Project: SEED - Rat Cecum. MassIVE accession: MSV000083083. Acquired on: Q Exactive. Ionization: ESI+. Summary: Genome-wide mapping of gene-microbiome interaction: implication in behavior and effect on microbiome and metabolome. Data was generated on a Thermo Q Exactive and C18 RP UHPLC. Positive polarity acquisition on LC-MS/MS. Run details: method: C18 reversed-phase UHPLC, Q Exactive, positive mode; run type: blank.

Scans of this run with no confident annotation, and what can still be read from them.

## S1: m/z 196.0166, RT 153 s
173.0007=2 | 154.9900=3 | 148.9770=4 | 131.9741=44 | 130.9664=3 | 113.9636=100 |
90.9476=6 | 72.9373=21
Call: Likely inorganic or metal-containing ion.

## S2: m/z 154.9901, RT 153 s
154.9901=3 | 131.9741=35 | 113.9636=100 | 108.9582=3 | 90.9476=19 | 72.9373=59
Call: Likely inorganic or metal-containing ion.

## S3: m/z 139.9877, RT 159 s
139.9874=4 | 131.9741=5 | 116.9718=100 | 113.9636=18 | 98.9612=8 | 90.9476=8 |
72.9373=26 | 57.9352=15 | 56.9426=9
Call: Likely inorganic or metal-containing ion.

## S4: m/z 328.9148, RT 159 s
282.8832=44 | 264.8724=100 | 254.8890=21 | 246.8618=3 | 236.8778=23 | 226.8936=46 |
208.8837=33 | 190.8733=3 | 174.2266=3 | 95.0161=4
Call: Likely inorganic or metal-containing ion.

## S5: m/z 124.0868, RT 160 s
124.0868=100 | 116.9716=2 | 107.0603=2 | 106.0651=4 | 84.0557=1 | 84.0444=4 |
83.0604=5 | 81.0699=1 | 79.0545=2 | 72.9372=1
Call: Ion formula C6H10N3+; adduct and structure open.

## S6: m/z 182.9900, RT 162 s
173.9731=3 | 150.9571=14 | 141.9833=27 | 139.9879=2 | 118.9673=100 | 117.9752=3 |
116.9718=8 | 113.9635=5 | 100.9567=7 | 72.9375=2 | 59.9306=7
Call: Likely inorganic or metal-containing ion.

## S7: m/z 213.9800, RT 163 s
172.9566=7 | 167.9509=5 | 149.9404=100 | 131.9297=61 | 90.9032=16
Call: Likely inorganic or metal-containing ion.

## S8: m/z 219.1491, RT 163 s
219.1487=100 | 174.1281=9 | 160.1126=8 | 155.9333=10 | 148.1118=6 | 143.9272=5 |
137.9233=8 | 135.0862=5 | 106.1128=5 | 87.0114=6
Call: Best ion formula, uncertain: C13H19N2O+.

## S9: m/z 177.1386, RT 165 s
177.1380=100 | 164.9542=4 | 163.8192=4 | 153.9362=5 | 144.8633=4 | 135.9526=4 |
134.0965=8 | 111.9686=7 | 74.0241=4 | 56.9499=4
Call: Best ion formula, uncertain: C11H17N2+.

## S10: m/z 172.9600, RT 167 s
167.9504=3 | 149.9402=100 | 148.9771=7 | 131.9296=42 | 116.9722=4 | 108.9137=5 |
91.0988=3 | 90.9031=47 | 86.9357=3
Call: Likely inorganic or metal-containing ion.

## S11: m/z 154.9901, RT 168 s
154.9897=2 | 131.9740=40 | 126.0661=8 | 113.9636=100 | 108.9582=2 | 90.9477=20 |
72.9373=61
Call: Likely inorganic or metal-containing ion.

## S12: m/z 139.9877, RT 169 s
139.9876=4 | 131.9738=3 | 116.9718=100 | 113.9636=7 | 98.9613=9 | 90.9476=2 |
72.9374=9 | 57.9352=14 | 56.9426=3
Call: Likely inorganic or metal-containing ion.

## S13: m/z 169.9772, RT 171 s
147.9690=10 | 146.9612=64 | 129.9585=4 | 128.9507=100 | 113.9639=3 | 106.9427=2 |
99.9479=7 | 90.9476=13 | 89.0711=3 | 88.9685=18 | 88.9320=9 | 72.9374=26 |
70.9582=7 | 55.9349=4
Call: Likely inorganic or metal-containing ion.

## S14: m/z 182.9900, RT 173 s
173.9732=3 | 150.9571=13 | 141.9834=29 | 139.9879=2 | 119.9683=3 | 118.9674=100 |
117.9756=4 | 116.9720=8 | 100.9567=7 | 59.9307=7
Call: Likely inorganic or metal-containing ion.

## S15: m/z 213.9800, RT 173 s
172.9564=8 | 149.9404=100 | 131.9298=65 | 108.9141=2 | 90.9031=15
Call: Likely inorganic or metal-containing ion.
